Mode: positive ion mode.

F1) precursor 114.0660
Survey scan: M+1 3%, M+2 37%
44.0494;903 C2H6N+
68.0493;49
72.0809;185
86.0603;67
86.0715;86 C3H8N3+
114.0665;999 precursor
What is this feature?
[M+H]+ of C4H7N3O, probably Creatinine, CN1CC(=O)NC1=N. Class: Carboxylic acids and derivatives. (p = 0.87). Eluted at 12.3 min. CE 50.
Ranked candidates for C4H7N3O [M+H]+: Creatinine, CN1CC(=O)NC1=N (0.87); not listed (0.13)

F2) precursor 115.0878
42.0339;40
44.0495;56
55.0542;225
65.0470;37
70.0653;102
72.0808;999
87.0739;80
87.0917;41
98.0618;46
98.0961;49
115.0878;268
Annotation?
Low-mass fragments fit 72.0808 C4H10N+, 70.0653 C4H8N+, 55.0542 C4H7+, 44.0495 C2H6N+. The spectrum may be mixed. Eluted at 12.3 min. CE 50.

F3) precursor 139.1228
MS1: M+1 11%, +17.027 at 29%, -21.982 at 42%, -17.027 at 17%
42.0338;43 C2H4N+
70.0653;61 C4H8N+
77.0708;41
92.1103;145
98.0967;113 C6H12N+
111.0910;72 C6H11N2+
121.0400;65
139.1229;999 precursor
What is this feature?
Ion formula C8H15N2+; adduct and structure open. (p = 0.99). Eluted at 12.3 min. CE 50.

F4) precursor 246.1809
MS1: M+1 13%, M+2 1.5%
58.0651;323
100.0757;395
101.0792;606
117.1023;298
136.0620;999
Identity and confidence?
Ion formula C11H24N3O3+; adduct and structure open. A better scan would help confirm this. Much of the strong signal is not assigned to this ion. Eluted at 12.3 min. CE 50.

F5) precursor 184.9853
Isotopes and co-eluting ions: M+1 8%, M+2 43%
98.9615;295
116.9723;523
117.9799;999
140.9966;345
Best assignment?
Reads as inorganic or metal-containing ion. (p = 0.65). Eluted at 12.3 min. CE 50.

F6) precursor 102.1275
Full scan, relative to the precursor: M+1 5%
41.0529;39
46.0652;77 C2H8N+
58.0652;57 C3H8N+
74.0963;77 C4H12N+
86.0304;37
102.1276;999 precursor
What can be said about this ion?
C6H16N+; most likely C6H15N as [M+H]+. No structure assigned. Class: Organonitrogen compounds. (p = 0.84). Eluted at 12.3 min. CE 50.
Ranked candidates for C6H15N [M+H]+: Triethylamine, CCN(CC)CC (0.41); hexylamine, CCCCCCN (0.24); methanidyl(pentan-2-yl)azanium, [CH2-][NH2+]C(C)CCC (0.07); not listed (0.28)

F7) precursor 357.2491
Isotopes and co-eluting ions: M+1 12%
59.0278;291
70.0652;882 C4H8N+
84.0810;733 C5H10N+
182.0415;254
229.1544;271 C11H21N2O3+
352.2701;266
357.2500;999 precursor
What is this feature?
Best ion formula, uncertain: C17H33N4O4+. (p = 0.83). Eluted at 12.4 min. CE 50.
Ranked candidates for C17H32N4O4 [M+H]+: Lys-Pro-Ile, CCC(C)C(NC(=O)C1CCCN1C(=O)C(N)CCCCN)C(=O)O (0.09); Lys-Pro-Leu, CC(C)CC(NC(=O)C1CCCN1C(=O)C(N)CCCCN)C(=O)O (0.06); not listed (0.85)

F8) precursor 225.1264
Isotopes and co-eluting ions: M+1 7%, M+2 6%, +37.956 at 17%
58.0650;999 C3H8N+
114.0586;167
150.9001;173
168.0696;870 C5H14NO3S+
225.1271;693 precursor
Which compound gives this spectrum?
C8H21N2O3S+; most likely C8H20N2O3S as [M+H]+. No structure assigned. (p = 0.74). Eluted at 12.4 min. CE 50.

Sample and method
Acquired on: Thermo Orbitrap Exploris 240
Sample: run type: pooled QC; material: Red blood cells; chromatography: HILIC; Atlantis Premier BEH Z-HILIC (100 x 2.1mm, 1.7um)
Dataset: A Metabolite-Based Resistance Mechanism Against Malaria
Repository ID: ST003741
